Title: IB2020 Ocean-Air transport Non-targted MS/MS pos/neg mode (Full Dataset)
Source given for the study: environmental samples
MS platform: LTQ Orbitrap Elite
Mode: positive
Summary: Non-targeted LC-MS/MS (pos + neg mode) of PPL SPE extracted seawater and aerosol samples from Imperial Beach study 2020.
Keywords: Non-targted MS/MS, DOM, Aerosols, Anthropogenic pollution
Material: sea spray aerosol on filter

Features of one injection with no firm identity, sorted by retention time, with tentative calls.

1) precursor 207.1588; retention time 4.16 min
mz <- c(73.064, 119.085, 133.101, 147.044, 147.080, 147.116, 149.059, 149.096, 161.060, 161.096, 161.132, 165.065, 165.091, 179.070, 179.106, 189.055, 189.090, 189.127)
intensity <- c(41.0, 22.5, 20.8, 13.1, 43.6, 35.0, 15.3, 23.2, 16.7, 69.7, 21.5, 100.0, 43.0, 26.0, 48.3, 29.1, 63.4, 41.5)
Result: The ion is C10H23O4+. This scan alone may not settle the call.

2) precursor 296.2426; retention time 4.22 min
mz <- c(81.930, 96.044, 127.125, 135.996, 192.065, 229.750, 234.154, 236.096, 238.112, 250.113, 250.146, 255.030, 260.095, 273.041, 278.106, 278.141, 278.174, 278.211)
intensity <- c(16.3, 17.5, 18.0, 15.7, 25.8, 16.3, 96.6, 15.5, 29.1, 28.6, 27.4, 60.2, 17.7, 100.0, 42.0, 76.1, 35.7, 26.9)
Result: Small ions: 96.044 C5H6NO+. Formula: undetermined. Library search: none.

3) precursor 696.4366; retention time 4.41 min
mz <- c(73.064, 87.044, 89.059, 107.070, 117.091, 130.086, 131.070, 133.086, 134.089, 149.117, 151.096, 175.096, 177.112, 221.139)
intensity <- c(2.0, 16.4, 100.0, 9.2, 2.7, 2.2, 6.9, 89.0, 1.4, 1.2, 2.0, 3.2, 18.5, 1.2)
ion <- c(NA, "C4H7O2+", "C4H9O2+ from *CCOCCO", "C4H11O3+ from *OCCOCCO", NA, NA, "C6H11O3+", "C6H13O3+ from *CCOCCOCCO", NA, NA, NA, NA, "C8H17O4+ from *CCOCCOCCOCCO", NA)
Result: Likely HO-PEG15-OH, OCCOCCOCCOCCOCCOCCOCCOCCOCCOCCOCCOCCOCCOCCOCCO (C30H62O16, [M+NH4]+). Likely class: Organooxygen compounds. Estimated probability 0.89.
Candidates for C30H62O16 [M+NH4]+, with the chance of each: HO-PEG15-OH, OCCOCCOCCOCCOCCOCCOCCOCCOCCOCCOCCOCCOCCOCCOCCO: 0.89; other: 0.11

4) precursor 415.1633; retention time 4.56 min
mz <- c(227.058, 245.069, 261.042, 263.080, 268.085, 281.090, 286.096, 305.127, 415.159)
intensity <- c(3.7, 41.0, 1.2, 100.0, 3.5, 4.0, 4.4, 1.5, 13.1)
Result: Reads as metal adduct ion. Estimated probability 0.54.

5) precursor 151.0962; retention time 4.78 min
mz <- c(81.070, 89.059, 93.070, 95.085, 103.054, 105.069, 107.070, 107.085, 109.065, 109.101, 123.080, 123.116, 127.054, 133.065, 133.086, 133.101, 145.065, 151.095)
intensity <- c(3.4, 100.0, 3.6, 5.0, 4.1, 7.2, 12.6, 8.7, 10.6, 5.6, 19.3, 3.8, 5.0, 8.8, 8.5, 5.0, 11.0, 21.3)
ion <- c(NA, "C4H9O2+ (C2H6O2 lost)", NA, NA, NA, NA, "C4H11O3+ (C2H4O lost)", NA, NA, NA, NA, NA, NA, NA, "C6H13O3+ (H2O lost)", NA, NA, "precursor")
Result: Tentatively Triethylene glycol, OCCOCCOCCO or a related isomer (C6H14O4, [M+H]+). Estimated probability 0.51.
Candidates for C6H14O4 [M+H]+, with the chance of each: Triethylene glycol, OCCOCCOCCO: 0.43; other: 0.57

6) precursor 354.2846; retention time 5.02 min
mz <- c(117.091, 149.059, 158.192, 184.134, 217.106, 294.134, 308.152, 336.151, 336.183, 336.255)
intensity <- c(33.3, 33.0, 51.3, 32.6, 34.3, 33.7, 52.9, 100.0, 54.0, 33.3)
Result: The ion is C17H40NO6+. This scan alone may not settle the call.

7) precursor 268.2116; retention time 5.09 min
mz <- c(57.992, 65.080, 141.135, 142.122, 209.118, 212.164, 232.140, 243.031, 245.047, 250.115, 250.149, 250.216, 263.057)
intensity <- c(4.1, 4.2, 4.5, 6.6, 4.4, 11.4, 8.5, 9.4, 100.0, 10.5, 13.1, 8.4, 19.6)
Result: Best ion formula, uncertain: C12H30NO5+. Another ion of the same compound would help confirm this.

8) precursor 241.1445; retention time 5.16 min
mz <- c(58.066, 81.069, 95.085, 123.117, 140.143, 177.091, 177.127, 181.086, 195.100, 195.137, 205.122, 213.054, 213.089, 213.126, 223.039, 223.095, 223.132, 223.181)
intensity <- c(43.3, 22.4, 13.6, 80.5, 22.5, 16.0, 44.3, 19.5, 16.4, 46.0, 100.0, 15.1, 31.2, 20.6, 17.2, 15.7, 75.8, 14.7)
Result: Small ions: 140.143 C9H18N+, 123.117 C9H15+, 95.085 C7H11+, 81.069 C6H9+. Formula: undetermined. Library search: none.

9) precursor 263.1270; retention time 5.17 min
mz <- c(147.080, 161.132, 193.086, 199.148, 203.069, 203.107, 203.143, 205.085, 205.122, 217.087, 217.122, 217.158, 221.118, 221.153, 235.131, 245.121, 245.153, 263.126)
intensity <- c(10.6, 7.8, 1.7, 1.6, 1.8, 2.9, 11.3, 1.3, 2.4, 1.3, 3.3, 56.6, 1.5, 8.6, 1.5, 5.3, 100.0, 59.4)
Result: The ion is C15H19O4+. This scan alone may not settle the call.

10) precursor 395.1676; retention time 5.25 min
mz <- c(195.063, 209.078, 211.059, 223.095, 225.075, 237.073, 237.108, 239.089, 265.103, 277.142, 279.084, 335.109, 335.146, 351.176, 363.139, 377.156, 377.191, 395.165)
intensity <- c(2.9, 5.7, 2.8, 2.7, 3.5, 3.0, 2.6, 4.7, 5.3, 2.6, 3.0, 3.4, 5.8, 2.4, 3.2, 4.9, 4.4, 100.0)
ion <- c("C8H12NaO4+", "C9H14NaO4+ (C9H14O4 lost)", "C10H11O5+ (C8H17NaO3 lost)", "C10H16NaO4+ (C8H12O4 lost)", "C11H13O5+ (C7H15NaO3 lost)", "C10H14NaO5+ (C8H14O3 lost)", NA, "C10H16NaO5+ (C8H12O3 lost)", "C12H18NaO5+ (C6H10O3 lost)", NA, "C12H16NaO6+ (C6H12O2 lost)", "C15H20NaO7+ (C3H8O lost)", "C16H24NaO6+ (C2H4O2 lost)", NA, NA, "C18H26NaO7+ (H2O lost)", NA, "precursor")
Result: Best ion formula, uncertain: C18H28NaO8+. Estimated probability 0.77.

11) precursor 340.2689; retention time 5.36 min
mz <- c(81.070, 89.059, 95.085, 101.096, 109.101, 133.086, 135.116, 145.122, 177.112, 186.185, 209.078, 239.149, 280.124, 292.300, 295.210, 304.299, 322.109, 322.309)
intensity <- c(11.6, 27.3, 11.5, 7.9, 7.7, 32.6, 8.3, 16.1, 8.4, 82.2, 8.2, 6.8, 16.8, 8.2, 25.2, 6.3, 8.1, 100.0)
ion <- c("C6H9+", "C4H9O2+", "C7H11+", "C6H13O+", "C8H13+", "C6H13O3+", "C10H15+", "C8H17O2+ (C8H21NO4 lost)", "C8H17O4+ (C8H21NO2 lost)", "C11H24NO+ (C5H14O5 lost)", NA, "C10H23O6+ (C6H15N lost)", NA, NA, "C14H31O6+ (C2H7N lost)", NA, NA, NA)
Result: The ion is C16H38NO6+. This scan alone may not settle the call. Estimated probability 0.91.

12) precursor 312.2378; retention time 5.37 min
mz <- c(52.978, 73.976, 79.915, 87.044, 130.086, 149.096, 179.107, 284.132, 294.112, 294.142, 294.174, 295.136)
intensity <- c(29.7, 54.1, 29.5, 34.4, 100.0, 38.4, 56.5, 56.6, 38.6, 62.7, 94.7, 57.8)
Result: The ion is C14H34NO6+. This scan alone may not settle the call.

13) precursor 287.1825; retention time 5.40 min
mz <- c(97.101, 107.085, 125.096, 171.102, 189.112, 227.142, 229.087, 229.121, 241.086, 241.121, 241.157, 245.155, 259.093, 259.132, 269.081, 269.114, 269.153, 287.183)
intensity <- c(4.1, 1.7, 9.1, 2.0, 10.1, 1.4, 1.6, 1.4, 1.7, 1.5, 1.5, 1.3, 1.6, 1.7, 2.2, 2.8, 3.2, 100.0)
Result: Small ions: 107.085 C8H11+, 97.101 C7H13+. Formula: undetermined. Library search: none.

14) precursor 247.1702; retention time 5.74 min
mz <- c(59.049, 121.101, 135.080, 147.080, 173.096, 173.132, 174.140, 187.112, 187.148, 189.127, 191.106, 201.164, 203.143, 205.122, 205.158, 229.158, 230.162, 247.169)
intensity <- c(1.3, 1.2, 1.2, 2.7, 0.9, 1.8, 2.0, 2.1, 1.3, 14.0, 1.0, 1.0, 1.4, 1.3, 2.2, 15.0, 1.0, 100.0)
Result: Neutral losses: H2O to 229.158, C2H2O to 205.158. Small ions: 173.132 C13H17+, 135.080 C9H11O+, 121.101 C9H13+, 59.049 C3H7O+. Formula: undetermined. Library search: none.

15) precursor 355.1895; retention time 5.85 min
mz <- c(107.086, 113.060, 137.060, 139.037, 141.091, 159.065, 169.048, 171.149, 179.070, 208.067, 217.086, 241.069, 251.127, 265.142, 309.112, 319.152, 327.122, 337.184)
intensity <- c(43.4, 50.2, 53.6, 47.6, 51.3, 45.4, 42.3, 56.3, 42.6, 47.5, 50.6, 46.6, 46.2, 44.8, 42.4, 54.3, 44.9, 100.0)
ion <- c("C8H11+", "C6H9O2+", "C8H9O2+", NA, "C8H13O2+", "C7H11O4+ (C15H16 lost)", NA, NA, "C10H11O3+ (C12H16O lost)", NA, "C13H13O3+ (C9H14O lost)", NA, "C14H19O4+ (C8H8 lost)", "C15H21O4+ (C7H6 lost)", NA, NA, NA, NA)
Result: Best ion formula, uncertain: C22H27O4+. Estimated probability 0.59.

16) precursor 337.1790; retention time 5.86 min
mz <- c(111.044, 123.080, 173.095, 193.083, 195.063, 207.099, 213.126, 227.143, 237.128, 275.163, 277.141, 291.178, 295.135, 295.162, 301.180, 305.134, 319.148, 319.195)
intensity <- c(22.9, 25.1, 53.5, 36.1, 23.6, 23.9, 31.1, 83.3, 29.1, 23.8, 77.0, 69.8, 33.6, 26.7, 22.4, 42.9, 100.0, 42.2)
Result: The ion is C22H25O3+. This scan alone may not settle the call.

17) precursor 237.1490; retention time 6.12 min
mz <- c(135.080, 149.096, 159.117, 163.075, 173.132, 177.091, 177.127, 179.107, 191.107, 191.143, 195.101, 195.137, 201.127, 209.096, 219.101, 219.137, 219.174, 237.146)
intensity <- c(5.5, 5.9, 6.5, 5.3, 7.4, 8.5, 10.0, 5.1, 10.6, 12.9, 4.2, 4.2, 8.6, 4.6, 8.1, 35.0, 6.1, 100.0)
ion <- c("C9H11O+ (C5H10O2 lost)", "C10H13O+ (C4H8O2 lost)", "C12H15+ (C2H6O3 lost)", "C10H11O2+ (C4H10O lost)", "C13H17+ (CH2O2 + H2O lost)", "C11H13O2+ (C3H8O lost)", "C12H17O+ (C2H4O2 lost)", "C11H15O2+ (C3H6O lost)", "C12H15O2+ (C2H6O lost)", "C13H19O+ (CH2O2 lost)", "C11H15O3+ (C3H6 lost)", "C12H19O2+ (C2H2O lost)", "C14H17O+ (2 H2O lost)", NA, NA, "C14H19O2+ (H2O lost)", NA, "precursor")
Result: The ion is C14H21O3+. This scan alone may not settle the call. Estimated probability 0.92.

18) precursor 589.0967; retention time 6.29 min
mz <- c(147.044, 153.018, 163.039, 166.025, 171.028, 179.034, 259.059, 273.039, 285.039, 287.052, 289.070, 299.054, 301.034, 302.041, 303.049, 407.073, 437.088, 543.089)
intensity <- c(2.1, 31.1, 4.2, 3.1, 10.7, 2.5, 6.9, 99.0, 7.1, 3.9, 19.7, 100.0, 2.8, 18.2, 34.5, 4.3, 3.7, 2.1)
ion <- c(NA, "C7H5O4+", "C9H7O3+", NA, "C7H7O5+", NA, "C14H11O5+", "C14H9O6+", "C15H9O6+", NA, "C15H13O6+", "C16H11O6+", NA, "C15H10O7+•", "C15H11O7+", NA, NA, NA)
Result: Ion C30H21O13+, likely [M+H]+ of C30H20O13; structure open. Estimated probability 0.89.

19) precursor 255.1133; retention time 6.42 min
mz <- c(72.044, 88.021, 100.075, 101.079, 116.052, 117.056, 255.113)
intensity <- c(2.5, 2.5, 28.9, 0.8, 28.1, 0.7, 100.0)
ion <- c("C3H6NO+ (C7H14NNaOS lost)", "C3H6NS+ (C7H14NNaO2 lost)", "C5H10NO+ (C5H10NNaOS lost)", NA, "C5H10NS+ (C5H10NNaO2 lost)", NA, "precursor")
Result: Tentatively diethylcarbamothioyl N,N-diethylcarbamate, CCN(CC)C(=O)OC(=S)N(CC)CC (C10H20N2O2S, [M+Na]+). Estimated probability 0.57.

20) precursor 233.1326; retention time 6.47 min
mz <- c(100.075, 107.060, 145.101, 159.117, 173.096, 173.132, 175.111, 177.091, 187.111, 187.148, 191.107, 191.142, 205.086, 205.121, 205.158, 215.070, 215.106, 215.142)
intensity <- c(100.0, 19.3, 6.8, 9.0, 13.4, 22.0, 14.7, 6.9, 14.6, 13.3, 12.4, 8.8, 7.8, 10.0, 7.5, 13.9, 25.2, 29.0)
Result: The ion is C18H17+. May be an in-source fragment.

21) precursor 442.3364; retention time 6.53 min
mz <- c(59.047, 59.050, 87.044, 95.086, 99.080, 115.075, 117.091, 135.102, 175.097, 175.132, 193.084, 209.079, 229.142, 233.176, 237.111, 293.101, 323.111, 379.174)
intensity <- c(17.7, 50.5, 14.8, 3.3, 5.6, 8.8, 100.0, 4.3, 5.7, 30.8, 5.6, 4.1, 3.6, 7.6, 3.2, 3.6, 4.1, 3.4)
ion <- c(NA, "C3H7O+", "C4H7O2+", NA, "C6H11O+", "C6H11O2+", "C6H13O2+", "C6H15O3+", NA, "C9H19O3+", NA, NA, NA, NA, NA, NA, NA, NA)
Result: [M+NH4]+ of C21H44O8; probably PPG (7), CC(O)COC(C)COC(C)COC(C)COC(C)COC(C)COC(C)CO or a near isomer. Likely class: Organooxygen compounds. Estimated probability 0.88.
Candidates for C21H44O8 [M+NH4]+, with the chance of each: PPG (7), CC(O)COC(C)COC(C)COC(C)COC(C)COC(C)COC(C)CO: 0.49; CC(O)COCC(C)OCC(C)OCC(C)OCC(C)OCC(C)OCC(C)O: 0.06; other: 0.45

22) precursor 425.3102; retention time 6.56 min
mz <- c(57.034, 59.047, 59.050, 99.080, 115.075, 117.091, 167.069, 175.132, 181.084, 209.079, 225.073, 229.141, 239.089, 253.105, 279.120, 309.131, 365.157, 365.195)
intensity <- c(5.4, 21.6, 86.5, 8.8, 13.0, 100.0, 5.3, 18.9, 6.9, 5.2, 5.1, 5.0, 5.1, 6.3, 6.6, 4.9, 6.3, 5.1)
ion <- c("C3H5O+", NA, "C3H7O+", "C6H11O+", "C6H11O2+", "C6H13O2+", "C9H11O3+", "C9H19O3+", NA, NA, NA, NA, NA, NA, NA, NA, NA, NA)
Result: Tentatively PPG (7), CC(O)COC(C)COC(C)COC(C)COC(C)COC(C)COC(C)CO (C21H44O8, [M+H]+). Likely class: Organooxygen compounds. Estimated probability 0.65.
Candidates for C21H44O8 [M+H]+, with the chance of each: PPG (7), CC(O)COC(C)COC(C)COC(C)COC(C)COC(C)COC(C)CO: 0.65; other: 0.35

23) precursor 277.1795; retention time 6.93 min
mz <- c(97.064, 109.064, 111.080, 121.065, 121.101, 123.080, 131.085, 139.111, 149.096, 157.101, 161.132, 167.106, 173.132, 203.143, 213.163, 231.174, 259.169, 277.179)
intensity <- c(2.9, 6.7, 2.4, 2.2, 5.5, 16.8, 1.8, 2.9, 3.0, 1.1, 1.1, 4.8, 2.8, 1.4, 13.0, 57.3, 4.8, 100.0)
ion <- c("C6H9O+ (C11H16O2 lost)", "C7H9O+ (C10H16O2 lost)", "C7H11O+ (C10H14O2 lost)", NA, "C9H13+ (C8H12O3 lost)", "C8H11O+ (C9H14O2 lost)", NA, "C9H15O+ (C8H10O2 lost)", "C10H13O+ (C7H12O2 lost)", NA, NA, "C10H15O2+ (C7H10O lost)", "C13H17+ (C4H8O3 lost)", NA, "C16H21+ (CH2O2 + H2O lost)", "C16H23O+ (CH2O2 lost)", "C17H23O2+ (H2O lost)", "precursor")
Result: Tentatively 13-Keto-8(14)-Podocarpen-18-oic acid, CC1(C(=O)O)CCCC2(C)C3CCC(=O)C=C3CCC12 (C17H24O3, [M+H]+). Estimated probability 0.59.
Candidates for C17H24O3 [M+H]+, with the chance of each: 13-Keto-8(14)-Podocarpen-18-oic acid, CC1(C(=O)O)CCCC2(C)C3CCC(=O)C=C3CCC12: 0.59; CC1(C(=O)O)CCC2C(CCC3=CC(=O)CCC32C)C1: 0.04; CC(C)=C1CC(C)(C(=O)O)C23CCCC12CC(=O)CC3: 0.03; other: 0.34

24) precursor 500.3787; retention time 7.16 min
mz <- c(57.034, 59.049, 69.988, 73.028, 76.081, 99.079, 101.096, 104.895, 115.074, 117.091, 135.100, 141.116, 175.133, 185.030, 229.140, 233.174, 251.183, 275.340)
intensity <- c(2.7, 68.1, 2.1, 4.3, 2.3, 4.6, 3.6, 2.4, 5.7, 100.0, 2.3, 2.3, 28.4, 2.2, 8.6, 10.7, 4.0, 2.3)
ion <- c(NA, "C3H7O+", NA, "C3H5O2+", NA, "C6H11O+", NA, NA, "C6H11O2+", "C6H13O2+", NA, NA, "C9H19O3+", NA, NA, "C12H25O4+", NA, NA)
Result: Likely PPG (8), CC(O)COC(C)COC(C)COC(C)COC(C)COC(C)COC(C)COC(C)CO (C24H50O9, [M+NH4]+). Estimated probability 0.71.
Candidates for C24H50O9 [M+NH4]+, with the chance of each: PPG (8), CC(O)COC(C)COC(C)COC(C)COC(C)COC(C)COC(C)COC(C)CO: 0.71; CC(O)COC(C)COC(C)COC(C)COCC(C)OCC(C)OCC(C)OCC(C)O: 0.06; other: 0.23

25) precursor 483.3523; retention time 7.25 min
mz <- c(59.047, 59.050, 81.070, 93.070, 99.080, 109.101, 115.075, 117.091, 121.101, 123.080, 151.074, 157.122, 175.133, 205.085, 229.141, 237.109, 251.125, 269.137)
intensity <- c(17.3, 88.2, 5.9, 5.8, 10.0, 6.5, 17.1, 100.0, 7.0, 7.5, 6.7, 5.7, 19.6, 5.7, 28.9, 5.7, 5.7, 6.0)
ion <- c(NA, "C3H7O+", "C6H9+", "C7H9+", "C6H11O+", "C8H13+", "C6H11O2+", "C6H13O2+", "C9H13+", "C8H11O+", "C9H11O2+", "C9H17O2+", "C9H19O3+", "C12H13O3+", NA, NA, NA, NA)
Result: Tentatively PPG (8), CC(O)COC(C)COC(C)COC(C)COC(C)COC(C)COC(C)COC(C)CO (C24H50O9, [M+H]+). Estimated probability 0.63.
Candidates for C24H50O9 [M+H]+, with the chance of each: PPG (8), CC(O)COC(C)COC(C)COC(C)COC(C)COC(C)COC(C)COC(C)CO: 0.63; other: 0.37
